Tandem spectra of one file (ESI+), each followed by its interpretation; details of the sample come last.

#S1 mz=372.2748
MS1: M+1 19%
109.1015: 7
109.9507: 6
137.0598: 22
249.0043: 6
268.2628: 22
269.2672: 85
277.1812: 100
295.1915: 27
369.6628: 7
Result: Ion formula probably C20H38NO5+. RT = 0.8 min Collision energy 30.

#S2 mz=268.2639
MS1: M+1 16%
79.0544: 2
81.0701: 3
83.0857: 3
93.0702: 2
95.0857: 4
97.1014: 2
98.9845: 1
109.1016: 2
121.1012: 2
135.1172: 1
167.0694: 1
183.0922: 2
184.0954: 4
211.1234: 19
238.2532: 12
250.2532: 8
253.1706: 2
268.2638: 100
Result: Ion formula C17H34NO+; adduct and structure open. RT = 1.0 min Collision energy 30.
Assigned peaks: 79.0544 C6H7+ | 81.0701 C6H9+ | 83.0857 C6H11+ | 93.0702 C7H9+ | 95.0857 C7H11+ | 97.1014 C7H13+ | 109.1016 C8H13+ | 238.2532 C16H32N+ | 250.2532 C17H32N+ | 268.2638 C17H34NO+ precursor

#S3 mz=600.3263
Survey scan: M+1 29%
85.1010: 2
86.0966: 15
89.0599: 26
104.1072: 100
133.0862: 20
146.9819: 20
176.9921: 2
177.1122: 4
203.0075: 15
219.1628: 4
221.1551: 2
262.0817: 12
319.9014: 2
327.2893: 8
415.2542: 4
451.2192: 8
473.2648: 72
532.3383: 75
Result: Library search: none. No confident formula. Fragments with one fitting formula: 133.0862 C6H13O3+, 104.1072 C5H14NO+, 89.0599 C4H9O2+, 86.0966 C5H12N+. RT = 1.7 min Collision energy 30.

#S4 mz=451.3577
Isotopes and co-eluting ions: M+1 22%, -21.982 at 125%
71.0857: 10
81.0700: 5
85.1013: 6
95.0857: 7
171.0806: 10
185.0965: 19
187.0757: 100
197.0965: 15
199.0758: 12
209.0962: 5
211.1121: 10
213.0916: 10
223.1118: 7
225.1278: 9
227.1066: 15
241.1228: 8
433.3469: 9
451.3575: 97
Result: Tentatively Phylloquinone, CC(=CCC1=C(C)C(=O)c2ccccc2C1=O)CCCC(C)CCCC(C)CCCC(C)C or a related isomer (C31H46O2, [M+H]+). Likely class: Prenol lipids. RT = 4.3 min Collision energy 30.
Candidates, with the chance of each: Phylloquinone, CC(=CCC1=C(C)C(=O)c2ccccc2C1=O)CCCC(C)CCCC(C)CCCC(C)C as [M+H]+ 0.24 | Cc1c2c(c3ccccc3c1O)OC(C)(CCCC(C)CCCC(C)CCCC(C)C)C=C2 as [M+H]+ 0.12 | 2-Hydroxy-vitamin K, CC(=CCC1C(=O)c2ccccc2C(=O)C1(C)O)CCCC(C)CCCC(C)CCCC(C)C as [M+H-H2O]+ 0.04 | 3-hydroxy-2-methyl-3-phytyl-2,3-dihydro-1,4-naphthoquinone, CC(=CCC1(O)C(=O)c2ccccc2C(=O)C1C)CCCC(C)CCCC(C)CCCC(C)C as [M+H-H2O]+ 0.03 | something else 0.57
Assigned peaks: 71.0857 C5H11+ | 81.0700 C6H9+ | 85.1013 C6H13+ | 95.0857 C7H11+ | 171.0806 C12H11O+ | 185.0965 C13H13O+ | 187.0757 C12H11O2+ | 197.0965 C14H13O+ | 199.0758 C13H11O2+ | 209.0962 C15H13O+ | 211.1121 C15H15O+ | 213.0916 C14H13O2+ | 223.1118 C16H15O+ | 225.1278 C16H17O+ | 227.1066 C15H15O2+ | 241.1228 C16H17O2+ | 433.3469 C31H45O+ | 451.3575 C31H47O2+ precursor

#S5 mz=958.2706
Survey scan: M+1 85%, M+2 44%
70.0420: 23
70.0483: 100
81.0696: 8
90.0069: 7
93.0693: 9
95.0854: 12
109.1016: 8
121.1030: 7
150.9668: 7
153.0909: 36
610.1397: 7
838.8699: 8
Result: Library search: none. No confident formula. Fragments with one fitting formula: 109.1016 C8H13+, 95.0854 C7H11+, 81.0696 C6H9+. RT = 7.9 min Collision energy 30.

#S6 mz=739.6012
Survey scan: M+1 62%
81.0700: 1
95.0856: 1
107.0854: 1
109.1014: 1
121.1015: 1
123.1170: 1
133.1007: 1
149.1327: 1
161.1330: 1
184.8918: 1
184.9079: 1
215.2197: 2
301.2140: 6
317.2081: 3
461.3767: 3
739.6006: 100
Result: C49H80NaO3+; most likely C49H80O3 as [M+Na]+. No structure assigned. This ion alone may not settle the call. RT = 8.7 min Collision energy 30.
Assigned peaks: 81.0700 C6H9+ | 95.0856 C7H11+ | 107.0854 C8H11+ | 109.1014 C8H13+ | 133.1007 C10H13+ | 149.1327 C11H17+ | 161.1330 C12H17+ | 301.2140 C18H30NaO2+ | 317.2081 C18H30NaO3+ | 461.3767 C31H50NaO+ | 739.6006 C49H80NaO3+ precursor

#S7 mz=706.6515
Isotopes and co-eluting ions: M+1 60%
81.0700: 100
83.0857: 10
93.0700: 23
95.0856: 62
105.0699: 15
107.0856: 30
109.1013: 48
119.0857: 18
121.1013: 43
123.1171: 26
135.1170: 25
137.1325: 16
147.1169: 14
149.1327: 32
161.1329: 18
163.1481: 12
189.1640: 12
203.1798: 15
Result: C48H84NO2+; most likely C48H80O2 as [M+NH4]+. No structure assigned. Likely class: Steroids and steroid derivatives. RT = 9.3 min Collision energy 30.
Assigned peaks: 81.0700 C6H9+ | 83.0857 C6H11+ | 93.0700 C7H9+ | 95.0856 C7H11+ | 105.0699 C8H9+ | 107.0856 C8H11+ | 109.1013 C8H13+ | 119.0857 C9H11+ | 137.1325 C10H17+ | 147.1169 C11H15+ | 149.1327 C11H17+ | 161.1329 C12H17+ | 163.1481 C12H19+ | 189.1640 C14H21+ | 203.1798 C15H23+

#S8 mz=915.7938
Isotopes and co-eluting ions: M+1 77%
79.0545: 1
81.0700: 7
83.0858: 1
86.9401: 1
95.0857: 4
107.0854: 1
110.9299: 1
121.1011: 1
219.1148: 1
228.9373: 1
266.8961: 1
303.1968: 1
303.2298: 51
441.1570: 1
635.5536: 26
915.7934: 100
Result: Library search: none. No confident formula. Fragments with one fitting formula: 95.0857 C7H11+, 81.0700 C6H9+. RT = 11.3 min Collision energy 30.

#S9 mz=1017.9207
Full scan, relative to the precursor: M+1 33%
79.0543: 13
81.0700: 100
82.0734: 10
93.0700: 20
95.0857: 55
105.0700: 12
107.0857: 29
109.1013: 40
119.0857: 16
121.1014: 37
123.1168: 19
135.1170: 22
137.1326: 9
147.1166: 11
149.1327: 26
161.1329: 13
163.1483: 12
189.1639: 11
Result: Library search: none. No confident formula. Fragments with one fitting formula: 163.1483 C12H19+, 161.1329 C12H17+, 149.1327 C11H17+, 147.1166 C11H15+, 137.1326 C10H17+, 119.0857 C9H11+, 109.1013 C8H13+, 107.0857 C8H11+, 105.0700 C8H9+, 95.0857 C7H11+, 93.0700 C7H9+, 81.0700 C6H9+, 79.0543 C6H7+. RT = 11.7 min Collision energy 30.

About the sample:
Organism: Arabidopsis thaliana
Instrument: Thermo Q Exactive HF hybrid Orbitrap
Material: plant tissue
Method: lipidomics, CSH C18, positive mode
Project: Arabidopsis Nit1 knockout metabolomics
Accession: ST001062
